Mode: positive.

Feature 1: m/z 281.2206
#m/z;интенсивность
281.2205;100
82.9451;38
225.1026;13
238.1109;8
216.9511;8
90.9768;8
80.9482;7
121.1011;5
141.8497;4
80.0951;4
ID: The ion is C14H30N2NaO2+. This ion alone may not settle the call. Observed at 264 s.

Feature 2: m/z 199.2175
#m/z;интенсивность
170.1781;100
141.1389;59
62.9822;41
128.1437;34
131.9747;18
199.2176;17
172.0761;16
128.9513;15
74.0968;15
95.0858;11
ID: By mass alone: 141.1389 C8H17N2+, 128.1437 C8H18N+, 74.0968 C4H12N+. Observed at 265 s.

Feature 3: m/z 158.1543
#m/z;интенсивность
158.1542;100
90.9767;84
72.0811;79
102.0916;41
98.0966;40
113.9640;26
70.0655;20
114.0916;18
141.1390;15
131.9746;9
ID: Ion C9H20NO+, likely [M+H]+ of C9H19NO; structure open. Confidence 0.89. Observed at 265 s.
Candidates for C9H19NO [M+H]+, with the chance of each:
- 11% N-(2-methylpropyl)pentanamide, CCCCC(=O)NCC(C)C
- 8% 3-methyl-N-(2-methylpropyl)butanamide, CC(C)CNC(=O)CC(C)C
- 4% N,N-dibutylformamide, CCCCN(C=O)CCCC
- 77% something else
Peak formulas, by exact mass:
- 70.0655 C4H8N+ loss of C5H12O
- 72.0811 C4H10N+ loss of C5H10O
- 98.0966 C6H12N+ loss of C3H8O
- 102.0916 C5H12NO+ loss of C4H8
- 114.0916 C6H12NO+ loss of C3H8
- 158.1542 precursor

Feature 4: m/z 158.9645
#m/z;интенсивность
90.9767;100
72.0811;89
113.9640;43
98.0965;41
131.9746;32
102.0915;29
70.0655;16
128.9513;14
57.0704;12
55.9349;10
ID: Reads as inorganic or metal-containing ion. A better scan would help confirm this. Confidence 0.78. Observed at 266 s.

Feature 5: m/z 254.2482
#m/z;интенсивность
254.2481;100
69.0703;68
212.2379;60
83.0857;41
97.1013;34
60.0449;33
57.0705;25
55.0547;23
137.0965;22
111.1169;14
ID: Ion C16H32NO+, likely [M+H]+ of C16H31NO; structure open. Confidence 0.86. Observed at 267 s.
Candidates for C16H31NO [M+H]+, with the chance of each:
- 22% N-[(E)-tetradec-2-enyl]acetamide, CCCCCCCCCCCC=CCNC(C)=O
- 78% something else
Peak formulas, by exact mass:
- 55.0547 C4H7+ loss of C12H25NO
- 57.0705 C4H9+ loss of C12H23NO
- 60.0449 C2H6NO+ loss of C14H26
- 69.0703 C5H9+ loss of C11H23NO
- 83.0857 C6H11+ loss of C10H21NO
- 97.1013 C7H13+ loss of C9H19NO
- 111.1169 C8H15+ loss of C8H17NO
- 137.0965 C9H13O+ loss of C7H19N
- 212.2379 C14H30N+ loss of C2H2O
- 254.2481 precursor

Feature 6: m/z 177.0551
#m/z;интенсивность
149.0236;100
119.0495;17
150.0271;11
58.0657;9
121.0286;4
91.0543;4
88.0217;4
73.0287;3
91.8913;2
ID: Likely Monoethyl phthalate, CCOC(=O)c1ccccc1C(=O)O (C10H10O4, [M+H-H2O]+). Confidence 0.74. Observed at 267 s.
Candidates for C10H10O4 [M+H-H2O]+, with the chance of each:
- 74% Monoethyl phthalate, CCOC(=O)c1ccccc1C(=O)O
- 26% something else
Peak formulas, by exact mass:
- 91.0543 C7H7+ loss of C3H2O3
- 119.0495 C8H7O+ loss of C2H2O2
- 121.0286 C7H5O2+ loss of C3H4O
- 149.0236 C8H5O3+ loss of C2H4

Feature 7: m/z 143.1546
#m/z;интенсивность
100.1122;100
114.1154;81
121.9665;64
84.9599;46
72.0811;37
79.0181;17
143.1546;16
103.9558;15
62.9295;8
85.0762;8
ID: Ion C8H19N2+, likely [M+H]+ of C8H18N2; structure open. Confidence 0.74. Observed at 276 s.
Peak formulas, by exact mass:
- 72.0811 C4H10N+ loss of C4H9N
- 85.0762 C4H9N2+ loss of C4H10
- 100.1122 C6H14N+ loss of C2H5N
- 143.1546 precursor

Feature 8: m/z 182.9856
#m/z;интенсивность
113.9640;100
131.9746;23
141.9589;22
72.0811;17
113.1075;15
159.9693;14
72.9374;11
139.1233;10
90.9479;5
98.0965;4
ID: Reads as inorganic or metal-containing ion. Confidence 0.80. Observed at 277 s.

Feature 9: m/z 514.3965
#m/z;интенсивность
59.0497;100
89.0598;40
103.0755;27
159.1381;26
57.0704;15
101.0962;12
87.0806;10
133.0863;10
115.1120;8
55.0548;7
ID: Best ion formula, uncertain: C25H56NO9+. Confidence 0.58. Observed at 279 s.
Peak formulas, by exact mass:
- 55.0548 C4H7+
- 57.0704 C4H9+
- 59.0497 C3H7O+
- 87.0806 C5H11O+
- 89.0598 C4H9O2+
- 101.0962 C6H13O+
- 103.0755 C5H11O2+
- 115.1120 C7H15O+
- 133.0863 C6H13O3+
- 159.1381 C9H19O2+

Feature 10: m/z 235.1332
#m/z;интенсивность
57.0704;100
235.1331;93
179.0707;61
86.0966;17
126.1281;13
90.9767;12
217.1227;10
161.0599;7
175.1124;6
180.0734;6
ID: Precursor loses C4H8 to 179.0707. By mass alone: 126.1281 C8H16N+, 86.0966 C5H12N+, 57.0704 C4H9+. Possible markers: 86.0966 (leucine or isoleucine immonium). Observed at 281 s.

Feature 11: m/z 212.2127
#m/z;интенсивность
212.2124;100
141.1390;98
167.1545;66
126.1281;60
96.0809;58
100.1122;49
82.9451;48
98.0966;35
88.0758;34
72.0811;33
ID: Ion C12H26N3+, likely [M+H]+ of C12H25N3; structure open. Confidence 0.85. Observed at 282 s.
Peak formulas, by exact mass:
- 72.0811 C4H10N+ loss of C8H16N2
- 96.0809 C6H10N+ loss of C6H16N2
- 98.0966 C6H12N+ loss of C6H14N2
- 100.1122 C6H14N+ loss of C6H12N2
- 126.1281 C8H16N+ loss of C4H10N2
- 141.1390 C8H17N2+ loss of C4H9N
- 167.1545 C10H19N2+ loss of C2H7N
- 212.2124 precursor

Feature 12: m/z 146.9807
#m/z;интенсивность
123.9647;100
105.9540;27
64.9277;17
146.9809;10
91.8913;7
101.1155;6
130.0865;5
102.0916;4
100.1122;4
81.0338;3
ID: Reads as inorganic or metal-containing ion. Confidence 0.80. Observed at 283 s.

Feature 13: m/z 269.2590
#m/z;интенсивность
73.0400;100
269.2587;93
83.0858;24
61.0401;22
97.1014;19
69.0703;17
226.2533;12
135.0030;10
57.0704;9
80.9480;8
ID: Ion C16H33N2O+, likely [M+H]+ of C16H32N2O; structure open. Confidence 0.81. Observed at 285 s.
Peak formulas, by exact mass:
- 57.0704 C4H9+
- 69.0703 C5H9+
- 73.0400 C2H5N2O+ loss of C14H28
- 83.0858 C6H11+ loss of C10H22N2O
- 97.1014 C7H13+ loss of C9H20N2O
- 226.2533 C15H32N+ loss of HNCO
- 269.2587 precursor

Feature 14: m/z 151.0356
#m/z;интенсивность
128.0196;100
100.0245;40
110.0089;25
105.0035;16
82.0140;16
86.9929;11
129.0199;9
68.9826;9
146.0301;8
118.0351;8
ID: Likely magnesium adduct ion: MgC5H7N2O2+. Confidence 0.79. Observed at 287 s.

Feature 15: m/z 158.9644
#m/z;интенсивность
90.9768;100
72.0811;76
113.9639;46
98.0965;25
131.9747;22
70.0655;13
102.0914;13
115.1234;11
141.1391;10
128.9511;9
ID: Reads as inorganic or metal-containing ion. A better scan would help confirm this. Confidence 0.78. Observed at 288 s.

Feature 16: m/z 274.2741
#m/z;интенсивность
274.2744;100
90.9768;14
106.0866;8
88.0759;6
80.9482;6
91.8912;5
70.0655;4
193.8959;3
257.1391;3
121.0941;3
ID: The ion is C16H36NO2+. A better scan would help confirm this. Observed at 288 s.

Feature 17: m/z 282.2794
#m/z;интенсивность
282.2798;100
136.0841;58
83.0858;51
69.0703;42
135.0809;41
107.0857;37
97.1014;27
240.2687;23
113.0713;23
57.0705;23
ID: Best ion formula, uncertain: C18H36NO+. Confidence 0.67. Observed at 289 s.
Peak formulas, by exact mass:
- 57.0705 C4H9+
- 69.0703 C5H9+
- 83.0858 C6H11+ loss of C12H25NO
- 97.1014 C7H13+ loss of C11H23NO
- 107.0857 C8H11+ loss of C10H25NO
- 240.2687 C16H34N+ loss of C2H2O
- 282.2798 precursor

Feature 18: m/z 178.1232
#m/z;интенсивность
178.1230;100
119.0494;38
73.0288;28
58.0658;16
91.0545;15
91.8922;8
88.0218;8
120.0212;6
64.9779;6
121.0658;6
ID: The ion is C11H16NO+. Observed at 291 s.

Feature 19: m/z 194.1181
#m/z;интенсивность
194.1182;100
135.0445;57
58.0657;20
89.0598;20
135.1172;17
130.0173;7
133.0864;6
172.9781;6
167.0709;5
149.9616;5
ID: Best ion formula, uncertain: C11H16NO2+. Confidence 0.66. Observed at 294 s.
Candidates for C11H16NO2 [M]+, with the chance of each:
- 39% (3-carboxyphenyl)methyl-trimethylazanium, C[N+](C)(C)Cc1cccc(C(=O)O)c1
- 5% (4-carboxyphenyl)methyl-trimethylazanium, C[N+](C)(C)Cc1ccc(C(=O)O)cc1
- 56% something else
Peak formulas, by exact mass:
- 58.0657 C3H8N+ loss of C8H8O2
- 135.0445 C8H7O2+ loss of C3H9N
- 135.1172 C10H15+ loss of CHNO2
- 194.1182 precursor

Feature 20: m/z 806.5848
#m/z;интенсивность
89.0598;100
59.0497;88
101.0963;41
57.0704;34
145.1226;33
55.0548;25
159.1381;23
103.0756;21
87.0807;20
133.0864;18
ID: Ion C39H84NO15+, likely [M+NH4]+ of C39H80O15; structure open. Likely class: Organooxygen compounds. Confidence 0.78. Observed at 297 s.
Peak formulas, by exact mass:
- 55.0548 C4H7+
- 57.0704 C4H9+
- 59.0497 C3H7O+
- 87.0807 C5H11O+
- 89.0598 C4H9O2+
- 101.0963 C6H13O+
- 103.0756 C5H11O2+
- 133.0864 C6H13O3+
- 145.1226 C8H17O2+
- 159.1381 C9H19O2+

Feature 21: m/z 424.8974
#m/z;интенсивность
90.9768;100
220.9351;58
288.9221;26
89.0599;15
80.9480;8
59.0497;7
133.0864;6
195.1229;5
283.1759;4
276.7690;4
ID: By mass alone: 133.0864 C6H13O3+, 89.0599 C4H9O2+, 59.0497 C3H7O+. Observed at 297 s.

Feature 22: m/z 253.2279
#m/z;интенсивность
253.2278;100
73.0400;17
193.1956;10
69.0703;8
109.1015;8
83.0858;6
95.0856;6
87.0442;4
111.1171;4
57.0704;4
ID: Best ion formula, uncertain: C15H29N2O+. Confidence 0.80. Observed at 297 s.
Peak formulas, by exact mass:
- 57.0704 C4H9+ loss of C11H20N2O
- 69.0703 C5H9+ loss of C10H20N2O
- 73.0400 C2H5N2O+ loss of C13H24
- 83.0858 C6H11+ loss of C9H18N2O
- 95.0856 C7H11+ loss of C8H18N2O
- 109.1015 C8H13+ loss of C7H16N2O
- 111.1171 C8H15+ loss of C7H14N2O
- 193.1956 C14H25+ loss of CH4N2O
- 253.2278 precursor

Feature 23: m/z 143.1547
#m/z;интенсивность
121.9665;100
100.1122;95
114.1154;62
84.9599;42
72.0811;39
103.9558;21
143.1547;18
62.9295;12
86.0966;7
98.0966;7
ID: Ion C8H19N2+, likely [M+H]+ of C8H18N2; structure open. Confidence 0.80. Observed at 297 s.
Peak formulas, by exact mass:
- 72.0811 C4H10N+ loss of C4H9N
- 86.0966 C5H12N+ loss of C3H7N
- 98.0966 C6H12N+ loss of C2H7N
- 100.1122 C6H14N+ loss of C2H5N
- 143.1547 precursor

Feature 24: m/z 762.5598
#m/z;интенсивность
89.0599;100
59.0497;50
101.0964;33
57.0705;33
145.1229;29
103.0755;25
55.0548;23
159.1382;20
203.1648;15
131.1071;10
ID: Best ion formula, uncertain: C37H80NO14+. Likely class: Organooxygen compounds. Confidence 0.84. Observed at 297 s.
Peak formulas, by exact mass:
- 55.0548 C4H7+
- 57.0705 C4H9+
- 59.0497 C3H7O+
- 89.0599 C4H9O2+
- 101.0964 C6H13O+
- 103.0755 C5H11O2+
- 131.1071 C7H15O2+
- 145.1229 C8H17O2+
- 159.1382 C9H19O2+
- 203.1648 C11H23O3+

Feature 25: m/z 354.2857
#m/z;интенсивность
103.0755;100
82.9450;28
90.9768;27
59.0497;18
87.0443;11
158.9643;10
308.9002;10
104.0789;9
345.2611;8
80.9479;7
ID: Ion C17H40NO6+, likely [M+NH4]+ of C17H36O6; structure open. Likely class: Organooxygen compounds. Confidence 0.83. Observed at 298 s.
Candidates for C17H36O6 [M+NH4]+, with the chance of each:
- 15% CCCCCCOCCOCCOCCOCCOCCOC
- 85% something else
Peak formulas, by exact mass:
- 59.0497 C3H7O+
- 87.0443 C4H7O2+
- 103.0755 C5H11O2+

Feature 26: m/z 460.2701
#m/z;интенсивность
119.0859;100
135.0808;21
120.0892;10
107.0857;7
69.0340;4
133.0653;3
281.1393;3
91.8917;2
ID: Best ion formula, uncertain: C26H38NO6+. A better scan would help confirm this. Confidence 0.88. Observed at 300 s.
Peak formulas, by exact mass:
- 107.0857 C8H11+
- 119.0859 C9H11+
- 135.0808 C9H11O+

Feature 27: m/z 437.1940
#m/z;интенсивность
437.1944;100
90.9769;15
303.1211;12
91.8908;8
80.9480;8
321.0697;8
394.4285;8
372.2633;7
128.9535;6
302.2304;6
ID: Best ion formula, uncertain: C24H30NaO6+. A better scan would help confirm this. Observed at 300 s.

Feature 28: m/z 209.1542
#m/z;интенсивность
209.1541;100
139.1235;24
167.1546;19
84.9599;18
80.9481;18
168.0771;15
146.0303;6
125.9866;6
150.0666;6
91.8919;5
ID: Best ion formula, uncertain: C13H21O2+. The call may need more than this one scan. Observed at 301 s.

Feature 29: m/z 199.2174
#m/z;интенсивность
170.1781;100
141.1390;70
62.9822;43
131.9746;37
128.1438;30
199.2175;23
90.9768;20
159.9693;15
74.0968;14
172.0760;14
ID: By mass alone: 141.1390 C8H17N2+, 128.1438 C8H18N+, 74.0968 C4H12N+. Observed at 302 s.

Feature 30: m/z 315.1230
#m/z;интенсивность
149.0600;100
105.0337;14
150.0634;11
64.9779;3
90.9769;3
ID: [M+H]+ of C18H18O5; best candidate, uncertain: Diethylene glycol dibenzoate, O=C(OCCOCCOC(=O)c1ccccc1)c1ccccc1. Confidence 0.68. Observed at 303 s.
Candidates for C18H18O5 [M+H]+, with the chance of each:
- 68% Diethylene glycol dibenzoate, O=C(OCCOCCOC(=O)c1ccccc1)c1ccccc1
- 32% something else
Peak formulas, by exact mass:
- 105.0337 C7H5O+
- 149.0600 C9H9O2+ loss of C9H10O3

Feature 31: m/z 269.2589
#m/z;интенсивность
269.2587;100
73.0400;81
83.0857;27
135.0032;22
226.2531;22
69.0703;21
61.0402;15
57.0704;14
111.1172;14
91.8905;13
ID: Best ion formula, uncertain: C16H33N2O+. Confidence 0.62. Observed at 306 s.
Peak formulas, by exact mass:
- 57.0704 C4H9+
- 69.0703 C5H9+
- 73.0400 C2H5N2O+ loss of C14H28
- 83.0857 C6H11+ loss of C10H22N2O
- 111.1172 C8H15+ loss of C8H18N2O
- 226.2531 C15H32N+ loss of HNCO
- 269.2587 precursor

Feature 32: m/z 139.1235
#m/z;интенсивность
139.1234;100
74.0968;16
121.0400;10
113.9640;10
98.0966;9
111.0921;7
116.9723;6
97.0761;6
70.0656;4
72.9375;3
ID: Best ion formula, uncertain: C8H15N2+. A better scan would help confirm this. Confidence 0.83. Observed at 308 s.
Peak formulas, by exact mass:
- 70.0656 C4H8N+ loss of C4H7N
- 74.0968 C4H12N+ loss of C4H3N
- 97.0761 C5H9N2+ loss of C3H6
- 98.0966 C6H12N+ loss of C2H3N
- 111.0921 C6H11N2+ loss of C2H4
- 139.1234 precursor

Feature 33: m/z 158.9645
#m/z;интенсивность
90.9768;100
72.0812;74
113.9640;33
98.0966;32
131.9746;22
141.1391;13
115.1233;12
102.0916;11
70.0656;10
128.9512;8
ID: Reads as inorganic or metal-containing ion. A better scan would help confirm this. Confidence 0.78. Observed at 309 s.

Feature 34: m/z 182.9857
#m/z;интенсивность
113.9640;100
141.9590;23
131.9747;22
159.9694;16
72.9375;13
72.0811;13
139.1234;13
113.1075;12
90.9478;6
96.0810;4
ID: Reads as inorganic or metal-containing ion. Confidence 0.80. Observed at 310 s.

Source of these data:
Species: Homo sapiens
Mass spectrometer: Q Exactive
Material: serum
Dataset: U19 T1000 Serum Untargeted Metabolomics
Tags: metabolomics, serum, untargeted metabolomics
